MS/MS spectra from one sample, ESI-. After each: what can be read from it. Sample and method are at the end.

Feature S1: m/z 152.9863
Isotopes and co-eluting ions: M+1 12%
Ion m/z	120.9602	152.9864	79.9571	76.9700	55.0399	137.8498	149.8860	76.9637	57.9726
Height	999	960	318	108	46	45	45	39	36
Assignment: [M-H]- of C3H6O5S; best candidate, uncertain: 2-methoxy-2-oxoethanesulfonic acid, COC(=O)CS(=O)(=O)O. Class: Organic sulfonic acids and derivatives. Eluted at 6.0 min.
Chance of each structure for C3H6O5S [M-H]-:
  2-methoxy-2-oxoethanesulfonic acid, COC(=O)CS(=O)(=O)O, p=0.53
  something else, p=0.47
Peak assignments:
  76.9700 CHO2S-
  120.9602 C2HO4S-
  152.9864 precursor

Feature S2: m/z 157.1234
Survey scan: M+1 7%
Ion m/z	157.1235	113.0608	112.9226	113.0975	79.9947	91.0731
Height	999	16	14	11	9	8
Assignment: Likely formula C9H18O2 ([M-H]-, ion C9H17O2-). Eluted at 5.7 min.

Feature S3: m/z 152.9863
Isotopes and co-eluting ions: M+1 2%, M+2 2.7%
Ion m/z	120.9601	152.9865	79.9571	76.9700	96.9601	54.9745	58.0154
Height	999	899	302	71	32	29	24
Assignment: [M-H]- of C3H6O5S; best candidate, uncertain: 2-methoxy-2-oxoethanesulfonic acid, COC(=O)CS(=O)(=O)O. Class: Organic sulfonic acids and derivatives. Eluted at 6.1 min.
Chance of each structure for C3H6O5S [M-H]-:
  2-methoxy-2-oxoethanesulfonic acid, COC(=O)CS(=O)(=O)O, p=0.54
  something else, p=0.46
Peak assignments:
  76.9700 CHO2S-
  120.9601 C2HO4S-
  152.9865 precursor

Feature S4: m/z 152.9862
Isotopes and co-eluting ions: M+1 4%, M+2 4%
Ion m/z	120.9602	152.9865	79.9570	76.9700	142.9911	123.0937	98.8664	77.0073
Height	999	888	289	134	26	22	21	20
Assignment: [M-H]- of C3H6O5S; best candidate, uncertain: 2-methoxy-2-oxoethanesulfonic acid, COC(=O)CS(=O)(=O)O. Class: Organic sulfonic acids and derivatives. Eluted at 6.3 min.
Chance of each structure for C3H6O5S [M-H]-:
  2-methoxy-2-oxoethanesulfonic acid, COC(=O)CS(=O)(=O)O, p=0.54
  something else, p=0.46
Peak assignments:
  76.9700 CHO2S-
  120.9602 C2HO4S-
  152.9865 precursor

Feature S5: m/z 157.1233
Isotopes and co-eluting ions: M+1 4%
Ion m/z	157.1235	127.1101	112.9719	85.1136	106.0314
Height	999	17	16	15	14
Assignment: Likely formula C9H18O2 ([M-H]-, ion C9H17O2-). Eluted at 7.4 min.

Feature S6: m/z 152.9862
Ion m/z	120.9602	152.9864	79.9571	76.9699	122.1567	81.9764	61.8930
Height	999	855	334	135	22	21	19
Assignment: [M-H]- of C3H6O5S; best candidate, uncertain: 2-methoxy-2-oxoethanesulfonic acid, COC(=O)CS(=O)(=O)O. Class: Organic sulfonic acids and derivatives. Eluted at 6.7 min.
Chance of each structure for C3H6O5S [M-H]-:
  2-methoxy-2-oxoethanesulfonic acid, COC(=O)CS(=O)(=O)O, p=0.54
  something else, p=0.46
Peak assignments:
  76.9699 CHO2S-
  120.9602 C2HO4S-
  152.9864 precursor

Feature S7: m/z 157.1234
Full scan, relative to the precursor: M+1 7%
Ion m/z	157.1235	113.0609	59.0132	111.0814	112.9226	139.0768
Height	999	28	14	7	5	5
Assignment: Likely formula C9H18O2 ([M-H]-, ion C9H17O2-). Eluted at 5.6 min.
Chance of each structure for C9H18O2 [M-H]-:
  Heptyl acetate, CCCCCCCOC(C)=O, p=0.11
  something else, p=0.89
Peak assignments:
  59.0132 C2H3O2-
  111.0814 C7H11O-
  113.0609 C6H9O2-
  157.1235 precursor

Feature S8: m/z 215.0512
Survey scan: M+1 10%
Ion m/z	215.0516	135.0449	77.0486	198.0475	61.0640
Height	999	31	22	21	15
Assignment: Likely inorganic or metal-containing ion. This scan alone may not settle the call. Eluted at 6.3 min.

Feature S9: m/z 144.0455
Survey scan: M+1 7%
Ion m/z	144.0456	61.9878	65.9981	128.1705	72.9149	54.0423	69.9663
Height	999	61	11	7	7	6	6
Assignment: Ion formula probably C9H6NO-. Eluted at 7.7 min.

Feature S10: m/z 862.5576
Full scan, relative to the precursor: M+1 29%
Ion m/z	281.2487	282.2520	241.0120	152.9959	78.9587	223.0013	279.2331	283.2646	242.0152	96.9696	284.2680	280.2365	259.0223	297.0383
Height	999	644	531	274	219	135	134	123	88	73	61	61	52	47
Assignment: Probably PI 36:2, C45H83O13P, as [M-H]-. What was isolated is the M+1 isotope of that ion. Eluted at 5.5 min.

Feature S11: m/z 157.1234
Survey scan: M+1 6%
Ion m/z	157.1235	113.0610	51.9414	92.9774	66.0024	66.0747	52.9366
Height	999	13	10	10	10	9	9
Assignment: Likely formula C9H18O2 ([M-H]-, ion C9H17O2-). Eluted at 7.7 min.

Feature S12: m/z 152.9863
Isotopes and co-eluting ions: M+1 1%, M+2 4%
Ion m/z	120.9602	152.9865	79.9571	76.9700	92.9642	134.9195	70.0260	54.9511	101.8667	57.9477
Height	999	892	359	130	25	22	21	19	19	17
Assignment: [M-H]- of C3H6O5S; best candidate, uncertain: 2-methoxy-2-oxoethanesulfonic acid, COC(=O)CS(=O)(=O)O. Class: Organic sulfonic acids and derivatives. Eluted at 6.6 min.
Chance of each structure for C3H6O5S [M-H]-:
  2-methoxy-2-oxoethanesulfonic acid, COC(=O)CS(=O)(=O)O, p=0.54
  something else, p=0.46
Peak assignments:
  76.9700 CHO2S-
  120.9602 C2HO4S-
  152.9865 precursor

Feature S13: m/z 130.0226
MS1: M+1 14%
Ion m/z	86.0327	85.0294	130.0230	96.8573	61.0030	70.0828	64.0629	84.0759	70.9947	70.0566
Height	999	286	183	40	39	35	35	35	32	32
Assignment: Composition C5H5O4-; not identified further. What was isolated is the M+1 isotope of that ion. Eluted at 5.7 min.

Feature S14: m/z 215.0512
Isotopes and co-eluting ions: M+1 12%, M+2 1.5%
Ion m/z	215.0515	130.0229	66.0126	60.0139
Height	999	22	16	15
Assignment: Likely inorganic or metal-containing ion. This scan alone may not settle the call. Eluted at 6.6 min.

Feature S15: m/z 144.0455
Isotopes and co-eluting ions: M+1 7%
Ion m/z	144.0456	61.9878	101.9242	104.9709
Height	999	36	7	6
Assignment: Ion formula probably C9H6NO-. Eluted at 7.8 min.

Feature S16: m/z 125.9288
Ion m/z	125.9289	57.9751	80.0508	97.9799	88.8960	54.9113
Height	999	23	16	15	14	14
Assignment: Likely inorganic or metal-containing ion. The spectrum may be mixed. Eluted at 6.7 min.

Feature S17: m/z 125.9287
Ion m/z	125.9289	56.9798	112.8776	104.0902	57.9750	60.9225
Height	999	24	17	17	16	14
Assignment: Likely inorganic or metal-containing ion. Eluted at 7.0 min.

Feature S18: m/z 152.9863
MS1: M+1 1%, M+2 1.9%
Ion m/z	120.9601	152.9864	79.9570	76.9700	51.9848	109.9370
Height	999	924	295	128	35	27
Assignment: [M-H]- of C3H6O5S; best candidate, uncertain: 2-methoxy-2-oxoethanesulfonic acid, COC(=O)CS(=O)(=O)O. Class: Organic sulfonic acids and derivatives. Eluted at 6.8 min.
Chance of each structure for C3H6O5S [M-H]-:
  2-methoxy-2-oxoethanesulfonic acid, COC(=O)CS(=O)(=O)O, p=0.54
  something else, p=0.46
Peak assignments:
  76.9700 CHO2S-
  120.9601 C2HO4S-
  152.9864 precursor

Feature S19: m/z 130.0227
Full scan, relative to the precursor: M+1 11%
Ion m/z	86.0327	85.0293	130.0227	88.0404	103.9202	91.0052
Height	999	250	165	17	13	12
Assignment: Composition C5H5O4-; not identified further. What was isolated is the M+1 isotope of that ion. Eluted at 5.6 min.

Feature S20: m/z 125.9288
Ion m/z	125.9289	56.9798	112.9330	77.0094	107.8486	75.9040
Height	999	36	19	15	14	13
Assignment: Likely inorganic or metal-containing ion. The spectrum may be mixed. Eluted at 6.4 min.

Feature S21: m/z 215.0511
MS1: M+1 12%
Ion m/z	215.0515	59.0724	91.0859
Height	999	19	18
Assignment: Likely inorganic or metal-containing ion. This scan alone may not settle the call. Eluted at 6.5 min.

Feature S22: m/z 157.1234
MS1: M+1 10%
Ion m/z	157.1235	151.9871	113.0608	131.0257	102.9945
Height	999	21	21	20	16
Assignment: Ion formula probably C9H17O2-. Eluted at 7.9 min.

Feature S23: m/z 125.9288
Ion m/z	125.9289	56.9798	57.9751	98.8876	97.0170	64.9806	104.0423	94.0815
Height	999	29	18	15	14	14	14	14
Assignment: Likely inorganic or metal-containing ion. The spectrum may be mixed. Eluted at 5.9 min.

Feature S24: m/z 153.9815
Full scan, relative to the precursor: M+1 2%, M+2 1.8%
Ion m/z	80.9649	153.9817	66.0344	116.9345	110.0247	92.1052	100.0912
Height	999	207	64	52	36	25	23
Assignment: [M-H]- of C2H5NO5S, probably 2-nitroethanesulfonic acid, O=[N+]([O-])CCS(=O)(=O)O. Class: Organic sulfonic acids and derivatives. This scan alone may not settle the call. Eluted at 6.7 min.
Chance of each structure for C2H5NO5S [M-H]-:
  2-nitroethanesulfonic acid, O=[N+]([O-])CCS(=O)(=O)O, p=0.74
  something else, p=0.26
Peak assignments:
  80.9649 HO3S-
  153.9817 precursor

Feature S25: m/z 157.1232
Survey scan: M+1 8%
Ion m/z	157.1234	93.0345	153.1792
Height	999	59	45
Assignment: Ion formula probably C9H17O2-. This scan alone may not settle the call. Eluted at 6.8 min.

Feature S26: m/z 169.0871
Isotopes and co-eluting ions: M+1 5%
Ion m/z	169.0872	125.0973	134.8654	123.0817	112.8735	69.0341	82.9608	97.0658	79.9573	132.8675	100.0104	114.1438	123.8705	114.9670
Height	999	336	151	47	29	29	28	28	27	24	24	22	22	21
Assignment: Ion formula probably C9H13O3-. This spectrum alone may not be enough to confirm it. Eluted at 7.9 min.
Peak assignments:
  69.0341 C4H5O-
  97.0658 C6H9O-
  123.0817 C8H11O-
  125.0973 C8H13O-
  169.0872 precursor

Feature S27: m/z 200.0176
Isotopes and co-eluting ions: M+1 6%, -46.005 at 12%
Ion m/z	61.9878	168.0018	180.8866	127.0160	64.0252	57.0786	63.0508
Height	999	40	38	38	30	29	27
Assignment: Tentative formulas, best first: C5H5F3NO4-, score 0.34. Eluted at 6.1 min.

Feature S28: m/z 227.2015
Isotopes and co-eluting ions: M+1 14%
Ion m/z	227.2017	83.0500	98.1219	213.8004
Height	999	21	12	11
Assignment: Composition C14H27O2-; not identified further. Eluted at 5.1 min.

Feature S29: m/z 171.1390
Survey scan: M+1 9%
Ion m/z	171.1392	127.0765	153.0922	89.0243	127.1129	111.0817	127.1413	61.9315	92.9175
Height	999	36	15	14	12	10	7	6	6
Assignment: Ion formula probably C10H19O2-. This scan alone may not settle the call. Eluted at 5.6 min.
Peak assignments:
  111.0817 C7H11O-
  127.0765 C7H11O2-
  127.1129 C8H15O-
  171.1392 precursor

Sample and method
Species: Mus musculus
Mass spectrometer: Thermo Exactive Plus Orbitrap
Preparation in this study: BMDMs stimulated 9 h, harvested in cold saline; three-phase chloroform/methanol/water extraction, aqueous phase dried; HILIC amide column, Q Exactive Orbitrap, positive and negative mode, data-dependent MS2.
Genotype: wild type
Method: HILIC, negative mode
Time: 9 h
Treatment: cystine starvation plus LPS
Material: bone marrow-derived macrophages
Data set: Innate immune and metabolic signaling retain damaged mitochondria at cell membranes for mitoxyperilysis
